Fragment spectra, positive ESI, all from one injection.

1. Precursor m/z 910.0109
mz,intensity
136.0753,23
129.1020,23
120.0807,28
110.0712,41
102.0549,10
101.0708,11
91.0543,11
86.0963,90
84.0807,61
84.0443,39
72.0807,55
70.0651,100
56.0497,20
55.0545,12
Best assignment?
Small ions: 136.0753 C8H10NO+, 129.1020 C6H13N2O+, 120.0807 C8H10N+, 110.0712 C5H8N3+, 102.0549 C4H8NO2+, 101.0708 C4H9N2O+, 91.0543 C7H7+, 86.0963 C5H12N+, 84.0807 C5H10N+, 84.0443 C4H6NO+, 72.0807 C4H10N+, 70.0651 C4H8N+, 56.0497 C3H6N+, 55.0545 C4H7+. Commonly read as 136.0753 (tyrosine immonium), 120.0807 (phenylalanine immonium), 110.0712 (histidine immonium), though other structures fit. Eluted at 5.1 min.

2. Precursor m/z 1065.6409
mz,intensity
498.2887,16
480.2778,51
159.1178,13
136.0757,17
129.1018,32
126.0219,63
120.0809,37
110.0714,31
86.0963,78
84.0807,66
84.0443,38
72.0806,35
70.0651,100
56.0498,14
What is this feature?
Small ions: 136.0757 C8H10NO+, 129.1018 C6H13N2O+, 120.0809 C8H10N+, 110.0714 C5H8N3+, 86.0963 C5H12N+, 84.0807 C5H10N+, 84.0443 C4H6NO+, 72.0806 C4H10N+, 70.0651 C4H8N+, 56.0498 C3H6N+. Commonly read as 136.0757 (tyrosine immonium), 120.0809 (phenylalanine immonium), 110.0714 (histidine immonium), though other structures fit. Eluted at 5.1 min.

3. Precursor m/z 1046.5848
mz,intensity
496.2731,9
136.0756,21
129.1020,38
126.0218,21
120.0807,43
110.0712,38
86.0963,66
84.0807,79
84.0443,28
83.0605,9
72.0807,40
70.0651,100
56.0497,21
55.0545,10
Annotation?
Small ions: 136.0756 C8H10NO+, 129.1020 C6H13N2O+, 120.0807 C8H10N+, 110.0712 C5H8N3+, 86.0963 C5H12N+, 84.0807 C5H10N+, 84.0443 C4H6NO+, 83.0605 C4H7N2+, 72.0807 C4H10N+, 70.0651 C4H8N+, 56.0497 C3H6N+, 55.0545 C4H7+. Commonly read as 136.0756 (tyrosine immonium), 120.0807 (phenylalanine immonium), 110.0712 (histidine immonium), though other structures fit. Eluted at 5.2 min.

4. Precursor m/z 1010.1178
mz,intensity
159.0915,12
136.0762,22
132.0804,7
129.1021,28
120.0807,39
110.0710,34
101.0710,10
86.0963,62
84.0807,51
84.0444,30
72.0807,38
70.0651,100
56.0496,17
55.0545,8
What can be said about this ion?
Small ions: 159.0915 C10H11N2+, 132.0804 C9H10N+, 129.1021 C6H13N2O+, 120.0807 C8H10N+, 110.0710 C5H8N3+, 101.0710 C4H9N2O+, 86.0963 C5H12N+, 84.0807 C5H10N+, 84.0444 C4H6NO+, 72.0807 C4H10N+, 70.0651 C4H8N+, 56.0496 C3H6N+, 55.0545 C4H7+. Commonly read as 120.0807 (phenylalanine immonium), 110.0710 (histidine immonium), 86.0963 (leucine or isoleucine immonium), though other structures fit. Eluted at 5.1 min.

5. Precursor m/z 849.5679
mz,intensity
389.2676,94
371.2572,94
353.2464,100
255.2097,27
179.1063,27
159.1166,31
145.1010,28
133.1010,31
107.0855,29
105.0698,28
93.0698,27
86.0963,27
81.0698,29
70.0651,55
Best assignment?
Small ions: 159.1166 C12H15+, 145.1010 C11H13+, 133.1010 C10H13+, 107.0855 C8H11+, 105.0698 C8H9+, 93.0698 C7H9+, 86.0963 C5H12N+, 81.0698 C6H9+, 70.0651 C4H8N+. Commonly read as 86.0963 (leucine or isoleucine immonium), 70.0651 (proline immonium), though other structures fit. Eluted at 5.1 min.

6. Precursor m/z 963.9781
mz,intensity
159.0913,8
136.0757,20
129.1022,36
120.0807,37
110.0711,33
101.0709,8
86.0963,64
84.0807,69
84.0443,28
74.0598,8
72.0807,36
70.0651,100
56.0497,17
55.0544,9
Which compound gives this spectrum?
Small ions: 159.0913 C10H11N2+, 136.0757 C8H10NO+, 129.1022 C6H13N2O+, 120.0807 C8H10N+, 110.0711 C5H8N3+, 101.0709 C4H9N2O+, 86.0963 C5H12N+, 84.0807 C5H10N+, 84.0443 C4H6NO+, 74.0598 C3H8NO+, 72.0807 C4H10N+, 70.0651 C4H8N+, 56.0497 C3H6N+, 55.0544 C4H7+. Commonly read as 136.0757 (tyrosine immonium), 120.0807 (phenylalanine immonium), 110.0711 (histidine immonium), though other structures fit. Eluted at 5.2 min.

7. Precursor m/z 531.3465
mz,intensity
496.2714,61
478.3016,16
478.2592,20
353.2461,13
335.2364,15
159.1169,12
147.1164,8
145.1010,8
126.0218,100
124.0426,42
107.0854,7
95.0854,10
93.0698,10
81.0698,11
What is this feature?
Best ion formula, uncertain: C27H51N2O6S+. Eluted at 5.3 min.
Chance of each structure for C27H47NO6S [M+NH4]+: CC(CCC(=O)NCCS(=O)(=O)O)C1CCC2C3C(CCC12C)C1(C)CCC(O)CC1CC3(C)O, p=28%; CC(CCC(=O)NCCS(=O)(=O)O)C1CCC2C3CCC4CC(O)CC(C)C4(C)C3CC(O)C12C, p=10%; CC(CCC(=O)NCCS(=O)(=O)O)C1CCC2C3C(O)C(C)C4CC(O)CCC4(C)C3CCC12C, p=9%; CC(CCC(=O)NCCS(=O)(=O)O)C1CCC2C3C(O)CC4(C)CC(O)CCC4(C)C3CCC12C, p=3%; other, p=50%
Peaks: m/z 159.1169 C12H15+; m/z 147.1164 C11H15+; m/z 145.1010 C11H13+; m/z 126.0218 C2H8NO3S+; m/z 124.0426 C3H10NO2S+; m/z 107.0854 C8H11+; m/z 95.0854 C7H11+; m/z 93.0698 C7H9+; m/z 81.0698 C6H9+

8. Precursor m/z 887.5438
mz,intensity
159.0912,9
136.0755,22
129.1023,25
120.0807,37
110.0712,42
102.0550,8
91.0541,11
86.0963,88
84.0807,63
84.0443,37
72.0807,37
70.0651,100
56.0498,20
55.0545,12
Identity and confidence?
Small ions: 159.0912 C10H11N2+, 136.0755 C8H10NO+, 129.1023 C6H13N2O+, 120.0807 C8H10N+, 110.0712 C5H8N3+, 102.0550 C4H8NO2+, 91.0541 C7H7+, 86.0963 C5H12N+, 84.0807 C5H10N+, 84.0443 C4H6NO+, 72.0807 C4H10N+, 70.0651 C4H8N+, 56.0498 C3H6N+, 55.0545 C4H7+. Commonly read as 136.0755 (tyrosine immonium), 120.0807 (phenylalanine immonium), 110.0712 (histidine immonium), though other structures fit. Eluted at 5.1 min.

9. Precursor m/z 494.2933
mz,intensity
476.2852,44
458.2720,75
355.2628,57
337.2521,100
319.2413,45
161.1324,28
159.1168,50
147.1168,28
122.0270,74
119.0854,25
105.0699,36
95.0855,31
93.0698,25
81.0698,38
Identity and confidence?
Likely Cys-CA, CC(CCC(=O)NC(CS)C(=O)O)C1CCC2C3C(O)CC4CC(O)CCC4(C)C3CC(O)C12C or a close isomer (C27H45NO6S, [M+H-H2O]+). Class: Steroids and steroid derivatives. Eluted at 5.2 min.
Chance of each structure: Cys-CA, CC(CCC(=O)NC(CS)C(=O)O)C1CCC2C3C(O)CC4CC(O)CCC4(C)C3CC(O)C12C as [M+H-H2O]+, p=9%; CC(CCC(=O)NC(CS)C(=O)O)C1CCC2C3C=CC4CC(O)CCC4(C)C3CC(O)C12C as [M+H]+ (in silico), p=3%; other, p=88%
Peaks: m/z 458.2720 C27H40NO3S+ (loss of 2 H2O); m/z 355.2628 C24H35O2+; m/z 337.2521 C24H33O+; m/z 319.2413 C24H31+; m/z 161.1324 C12H17+; m/z 159.1168 C12H15+; m/z 147.1168 C11H15+; m/z 122.0270 C3H8NO2S+; m/z 119.0854 C9H11+; m/z 105.0699 C8H9+; m/z 95.0855 C7H11+; m/z 93.0698 C7H9+; m/z 81.0698 C6H9+

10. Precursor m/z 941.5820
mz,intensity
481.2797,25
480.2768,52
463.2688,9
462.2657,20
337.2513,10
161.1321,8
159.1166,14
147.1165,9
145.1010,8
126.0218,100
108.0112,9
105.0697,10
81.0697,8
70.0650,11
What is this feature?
Small ions: 161.1321 C12H17+, 159.1166 C12H15+, 147.1165 C11H15+, 145.1010 C11H13+, 105.0697 C8H9+, 81.0697 C6H9+, 70.0650 C4H8N+. Eluted at 5.1 min.

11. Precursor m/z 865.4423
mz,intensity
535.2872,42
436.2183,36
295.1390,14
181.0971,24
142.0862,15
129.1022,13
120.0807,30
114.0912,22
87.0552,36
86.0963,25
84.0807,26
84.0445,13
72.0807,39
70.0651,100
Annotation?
Small ions: 142.0862 C7H12NO2+, 129.1022 C6H13N2O+, 120.0807 C8H10N+, 114.0912 C6H12NO+, 87.0552 C3H7N2O+, 86.0963 C5H12N+, 84.0807 C5H10N+, 84.0445 C4H6NO+, 72.0807 C4H10N+, 70.0651 C4H8N+. Commonly read as 120.0807 (phenylalanine immonium), 86.0963 (leucine or isoleucine immonium), 84.0807 (lysine or pipecolate immonium), though other structures fit. Eluted at 5.4 min.

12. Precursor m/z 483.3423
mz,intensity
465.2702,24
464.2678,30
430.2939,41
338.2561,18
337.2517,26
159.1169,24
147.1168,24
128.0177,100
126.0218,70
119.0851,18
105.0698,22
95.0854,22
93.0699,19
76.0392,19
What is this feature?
Best ion formula, uncertain: C26H47N2O6+. Class: Steroids and steroid derivatives. Eluted at 5.3 min.
Peaks: m/z 430.2939 C26H40NO4+ (loss of 2 H2O + NH3); m/z 338.2561 C19H34N2O3+•; m/z 337.2517 C24H33O+; m/z 159.1169 C12H15+; m/z 147.1168 C11H15+; m/z 119.0851 C9H11+; m/z 105.0698 C8H9+; m/z 95.0854 C7H11+; m/z 93.0699 C7H9+; m/z 76.0392 C2H6NO2+

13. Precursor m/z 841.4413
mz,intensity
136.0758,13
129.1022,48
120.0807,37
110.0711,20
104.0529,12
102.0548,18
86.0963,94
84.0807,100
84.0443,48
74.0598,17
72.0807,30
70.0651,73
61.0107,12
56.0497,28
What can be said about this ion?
Small ions: 136.0758 C8H10NO+, 129.1022 C6H13N2O+, 120.0807 C8H10N+, 110.0711 C5H8N3+, 102.0548 C4H8NO2+, 86.0963 C5H12N+, 84.0807 C5H10N+, 84.0443 C4H6NO+, 74.0598 C3H8NO+, 72.0807 C4H10N+, 70.0651 C4H8N+, 56.0497 C3H6N+. Commonly read as 120.0807 (phenylalanine immonium), 110.0711 (histidine immonium), 86.0963 (leucine or isoleucine immonium), though other structures fit. Eluted at 5.3 min.

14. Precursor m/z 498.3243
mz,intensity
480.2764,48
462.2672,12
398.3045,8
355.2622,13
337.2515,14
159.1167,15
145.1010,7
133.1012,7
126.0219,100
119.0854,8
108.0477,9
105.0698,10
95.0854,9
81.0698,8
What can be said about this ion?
Best ion formula, uncertain: C27H48NO5S+. Eluted at 5.1 min.
Chance of each structure for C27H47NO5S [M+H]+: CC(CCC(=O)NCCS(=O)(=O)O)C1CCC2C3CC(C)C4CC(O)CCC4(C)C3CCC12C, p=5%; CC1CCC2(C)C(C1)CC(O)C1C2CCC2(C)C(C(C)CCC(=O)NCCS(=O)(=O)O)CCC12, p=4%; COC1CCC2(C)C(CCC3C2CCC2(C)C(C(C)CCC(=O)NCCS(=O)(=O)O)CCC32)C1 (in silico), p=4%; CC1CC2CC(O)CCC2(C)C2CCC3(C)C(C(C)CCC(=O)NCCS(=O)(=O)O)CCC3C12 (in silico), p=4%; CC(CCC(=O)NCCS(=O)(=O)O)C1CCC2C1(C)CCC1C3(C)CCCCC3CC(O)C12C, p=4%; other, p=79%
Peaks: m/z 398.3045 C26H40NO2+; m/z 355.2622 C24H35O2+; m/z 337.2515 C24H33O+; m/z 159.1167 C12H15+; m/z 145.1010 C11H13+; m/z 133.1012 C10H13+; m/z 126.0219 C2H8NO3S+; m/z 119.0854 C9H11+; m/z 108.0477 C3H10NOS+; m/z 105.0698 C8H9+; m/z 95.0854 C7H11+; m/z 81.0698 C6H9+

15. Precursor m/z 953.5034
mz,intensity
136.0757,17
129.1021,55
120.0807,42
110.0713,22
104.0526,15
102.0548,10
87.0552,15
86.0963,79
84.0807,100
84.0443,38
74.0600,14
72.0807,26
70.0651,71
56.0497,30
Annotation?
Small ions: 136.0757 C8H10NO+, 129.1021 C6H13N2O+, 120.0807 C8H10N+, 110.0713 C5H8N3+, 102.0548 C4H8NO2+, 87.0552 C3H7N2O+, 86.0963 C5H12N+, 84.0807 C5H10N+, 84.0443 C4H6NO+, 74.0600 C3H8NO+, 72.0807 C4H10N+, 70.0651 C4H8N+, 56.0497 C3H6N+. Commonly read as 136.0757 (tyrosine immonium), 120.0807 (phenylalanine immonium), 110.0713 (histidine immonium), though other structures fit. Eluted at 5.4 min.

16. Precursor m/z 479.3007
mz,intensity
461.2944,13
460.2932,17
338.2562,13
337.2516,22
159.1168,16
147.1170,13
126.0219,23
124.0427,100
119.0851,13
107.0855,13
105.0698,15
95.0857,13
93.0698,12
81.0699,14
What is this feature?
Best ion formula, uncertain: C27H44NO4S+. What was isolated is the M+1 isotope of that ion. Eluted at 5.4 min.

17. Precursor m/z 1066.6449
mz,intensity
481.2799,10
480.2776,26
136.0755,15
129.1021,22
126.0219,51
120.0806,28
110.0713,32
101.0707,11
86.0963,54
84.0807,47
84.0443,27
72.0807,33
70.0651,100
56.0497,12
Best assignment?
Small ions: 136.0755 C8H10NO+, 129.1021 C6H13N2O+, 120.0806 C8H10N+, 110.0713 C5H8N3+, 101.0707 C4H9N2O+, 86.0963 C5H12N+, 84.0807 C5H10N+, 84.0443 C4H6NO+, 72.0807 C4H10N+, 70.0651 C4H8N+, 56.0497 C3H6N+. Commonly read as 136.0755 (tyrosine immonium), 120.0806 (phenylalanine immonium), 110.0713 (histidine immonium), though other structures fit. Eluted at 5.1 min.

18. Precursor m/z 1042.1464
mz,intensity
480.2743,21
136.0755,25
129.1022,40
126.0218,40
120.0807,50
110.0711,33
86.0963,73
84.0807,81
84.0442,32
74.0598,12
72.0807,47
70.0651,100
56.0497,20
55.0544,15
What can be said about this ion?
Small ions: 136.0755 C8H10NO+, 129.1022 C6H13N2O+, 120.0807 C8H10N+, 110.0711 C5H8N3+, 86.0963 C5H12N+, 84.0807 C5H10N+, 84.0442 C4H6NO+, 74.0598 C3H8NO+, 72.0807 C4H10N+, 70.0651 C4H8N+, 56.0497 C3H6N+, 55.0544 C4H7+. Commonly read as 136.0755 (tyrosine immonium), 120.0807 (phenylalanine immonium), 110.0711 (histidine immonium), though other structures fit. Eluted at 5.2 min.

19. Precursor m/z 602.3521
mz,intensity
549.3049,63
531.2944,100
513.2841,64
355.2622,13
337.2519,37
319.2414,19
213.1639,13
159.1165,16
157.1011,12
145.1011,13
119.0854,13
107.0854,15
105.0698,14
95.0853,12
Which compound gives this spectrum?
Tentatively choloyl-24-O-(beta-glucuronate), CC(CCC(=O)OC1OC(C(=O)O)C(O)C(O)C1O)C1CCC2C3C(O)CC4CC(O)CCC4(C)C3CC(O)C12C or a related isomer (C30H48O11, [M+NH4]+). Class: Steroids and steroid derivatives. Eluted at 5.5 min.
Chance of each structure for C30H48O11 [M+NH4]+: choloyl-24-O-(beta-glucuronate), CC(CCC(=O)OC1OC(C(=O)O)C(O)C(O)C1O)C1CCC2C3C(O)CC4CC(O)CCC4(C)C3CC(O)C12C, p=16%; Cholic acid glucuronide, CC(CCC(=O)O)C1CCC2C3C(O)CC4CC(OC5OC(C(=O)O)C(O)C(O)C5O)CCC4(C)C3CC(O)C12C, p=5%; other, p=79%
Peaks: m/z 549.3049 C30H45O9+ (loss of 2 H2O + NH3); m/z 531.2944 C30H43O8+ (loss of H9NO3); m/z 513.2841 C30H41O7+ (loss of H11NO4); m/z 319.2414 C24H31+; m/z 213.1639 C16H21+; m/z 159.1165 C12H15+; m/z 157.1011 C12H13+; m/z 145.1011 C11H13+; m/z 119.0854 C9H11+; m/z 107.0854 C8H11+; m/z 105.0698 C8H9+; m/z 95.0853 C7H11+

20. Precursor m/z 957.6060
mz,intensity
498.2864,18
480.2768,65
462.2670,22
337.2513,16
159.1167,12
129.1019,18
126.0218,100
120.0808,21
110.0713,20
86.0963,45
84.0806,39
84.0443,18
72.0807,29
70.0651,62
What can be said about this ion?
Small ions: 159.1167 C12H15+, 129.1019 C6H13N2O+, 120.0808 C8H10N+, 110.0713 C5H8N3+, 86.0963 C5H12N+, 84.0806 C5H10N+, 84.0443 C4H6NO+, 72.0807 C4H10N+, 70.0651 C4H8N+. Commonly read as 120.0808 (phenylalanine immonium), 110.0713 (histidine immonium), 86.0963 (leucine or isoleucine immonium), though other structures fit. Eluted at 5.2 min.

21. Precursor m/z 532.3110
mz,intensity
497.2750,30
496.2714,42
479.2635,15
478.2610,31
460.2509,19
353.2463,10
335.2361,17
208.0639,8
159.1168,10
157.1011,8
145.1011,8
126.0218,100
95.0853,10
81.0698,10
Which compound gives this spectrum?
C26H47N2O7S+; most likely C26H43NO7S as [M+NH4]+. No structure assigned. Class: Steroids and steroid derivatives. What was isolated is the M+1 isotope of that ion. Eluted at 5.2 min.

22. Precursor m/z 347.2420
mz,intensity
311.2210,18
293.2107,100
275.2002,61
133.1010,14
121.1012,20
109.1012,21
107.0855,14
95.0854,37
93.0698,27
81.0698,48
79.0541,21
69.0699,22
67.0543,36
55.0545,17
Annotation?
C18H35O6+; most likely C18H34O6 as [M+H]+. No structure assigned. Class: Fatty Acyls. Eluted at 5.4 min.
Chance of each structure for C18H34O6 [M+H]+: Phloionic acid, O=C(O)CCCCCCCC(O)C(O)CCCCCCCC(=O)O, p=30%; other, p=70%
Peaks: m/z 311.2210 C18H31O4+ (loss of 2 H2O); m/z 293.2107 C18H29O3+ (loss of 3 H2O); m/z 275.2002 C18H27O2+ (loss of H8O4); m/z 133.1010 C10H13+; m/z 121.1012 C9H13+; m/z 109.1012 C8H13+; m/z 107.0855 C8H11+; m/z 95.0854 C7H11+; m/z 93.0698 C7H9+; m/z 81.0698 C6H9+; m/z 79.0541 C6H7+; m/z 69.0699 C5H9+; m/z 67.0543 C5H7+; m/z 55.0545 C4H7+

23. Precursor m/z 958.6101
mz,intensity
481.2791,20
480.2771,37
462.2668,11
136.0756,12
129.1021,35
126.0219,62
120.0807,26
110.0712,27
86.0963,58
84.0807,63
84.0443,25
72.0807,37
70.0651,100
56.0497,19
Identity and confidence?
Small ions: 136.0756 C8H10NO+, 129.1021 C6H13N2O+, 120.0807 C8H10N+, 110.0712 C5H8N3+, 86.0963 C5H12N+, 84.0807 C5H10N+, 84.0443 C4H6NO+, 72.0807 C4H10N+, 70.0651 C4H8N+, 56.0497 C3H6N+. Commonly read as 120.0807 (phenylalanine immonium), 110.0712 (histidine immonium), 86.0963 (leucine or isoleucine immonium), though other structures fit. Eluted at 5.2 min.

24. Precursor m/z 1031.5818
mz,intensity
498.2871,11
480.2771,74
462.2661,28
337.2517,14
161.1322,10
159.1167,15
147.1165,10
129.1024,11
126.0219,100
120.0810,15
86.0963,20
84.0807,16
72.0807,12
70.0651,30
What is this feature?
Small ions: 161.1322 C12H17+, 159.1167 C12H15+, 147.1165 C11H15+, 129.1024 C6H13N2O+, 120.0810 C8H10N+, 86.0963 C5H12N+, 84.0807 C5H10N+, 72.0807 C4H10N+, 70.0651 C4H8N+. Commonly read as 86.0963 (leucine or isoleucine immonium), 84.0807 (lysine or pipecolate immonium), 70.0651 (proline immonium), though other structures fit. Eluted at 5.3 min.

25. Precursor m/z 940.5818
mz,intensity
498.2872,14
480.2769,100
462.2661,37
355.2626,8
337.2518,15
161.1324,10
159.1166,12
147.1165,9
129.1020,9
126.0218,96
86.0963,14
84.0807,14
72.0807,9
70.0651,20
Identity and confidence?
Small ions: 161.1324 C12H17+, 159.1166 C12H15+, 147.1165 C11H15+, 129.1020 C6H13N2O+, 86.0963 C5H12N+, 84.0807 C5H10N+, 72.0807 C4H10N+, 70.0651 C4H8N+. Commonly read as 70.0651 (proline immonium), though other structures fit. Eluted at 5.2 min.

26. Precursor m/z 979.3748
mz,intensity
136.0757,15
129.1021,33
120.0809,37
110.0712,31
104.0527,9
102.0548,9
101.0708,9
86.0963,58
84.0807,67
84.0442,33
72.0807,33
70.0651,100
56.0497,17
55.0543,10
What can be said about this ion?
Small ions: 136.0757 C8H10NO+, 129.1021 C6H13N2O+, 120.0809 C8H10N+, 110.0712 C5H8N3+, 102.0548 C4H8NO2+, 101.0708 C4H9N2O+, 86.0963 C5H12N+, 84.0807 C5H10N+, 84.0442 C4H6NO+, 72.0807 C4H10N+, 70.0651 C4H8N+, 56.0497 C3H6N+, 55.0543 C4H7+. Commonly read as 120.0809 (phenylalanine immonium), 110.0712 (histidine immonium), 86.0963 (leucine or isoleucine immonium), though other structures fit. Eluted at 5.2 min.

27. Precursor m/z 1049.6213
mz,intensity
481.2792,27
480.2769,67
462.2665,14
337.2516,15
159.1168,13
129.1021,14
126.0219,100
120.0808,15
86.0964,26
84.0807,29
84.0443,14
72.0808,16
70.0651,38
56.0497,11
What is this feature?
Small ions: 159.1168 C12H15+, 129.1021 C6H13N2O+, 120.0808 C8H10N+, 86.0964 C5H12N+, 84.0807 C5H10N+, 84.0443 C4H6NO+, 72.0808 C4H10N+, 70.0651 C4H8N+, 56.0497 C3H6N+. Commonly read as 120.0808 (phenylalanine immonium), 86.0964 (leucine or isoleucine immonium), 84.0807 (lysine or pipecolate immonium), though other structures fit. Eluted at 5.1 min.

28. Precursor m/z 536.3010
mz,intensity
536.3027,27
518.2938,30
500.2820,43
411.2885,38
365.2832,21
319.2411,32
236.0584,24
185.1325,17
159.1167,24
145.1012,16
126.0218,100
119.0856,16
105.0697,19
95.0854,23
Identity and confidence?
Small ions: 159.1167 C12H15+, 145.1012 C11H13+, 119.0856 C9H11+, 105.0697 C8H9+, 95.0854 C7H11+. Eluted at 5.4 min.

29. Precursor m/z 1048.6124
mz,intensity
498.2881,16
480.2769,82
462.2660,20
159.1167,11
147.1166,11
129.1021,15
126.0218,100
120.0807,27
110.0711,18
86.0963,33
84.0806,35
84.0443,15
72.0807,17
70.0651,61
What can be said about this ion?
Best ion formula, uncertain: C52H94N3O14S2+. Another ion of the same compound would help confirm this. Eluted at 5.3 min.
Peaks: m/z 480.2769 C26H42NO5S+; m/z 159.1167 C12H15+; m/z 147.1166 C11H15+; m/z 129.1021 C6H13N2O+; m/z 126.0218 C2H8NO3S+; m/z 120.0807 C8H10N+; m/z 110.0711 C5H8N3+; m/z 86.0963 C5H12N+; m/z 84.0806 C5H10N+; m/z 84.0443 C4H6NO+; m/z 72.0807 C4H10N+; m/z 70.0651 C4H8N+

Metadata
Organism or sample type: Mus musculus
Instrument: Q Exactive
Study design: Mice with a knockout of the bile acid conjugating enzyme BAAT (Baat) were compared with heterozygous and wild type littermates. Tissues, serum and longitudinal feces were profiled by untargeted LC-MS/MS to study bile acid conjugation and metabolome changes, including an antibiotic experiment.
Sample: material: ileum; extract: 70% methanol
Title: BAAT knockout mouse metabolome
Keywords: Mouse, bile acid, BAAT
Accession: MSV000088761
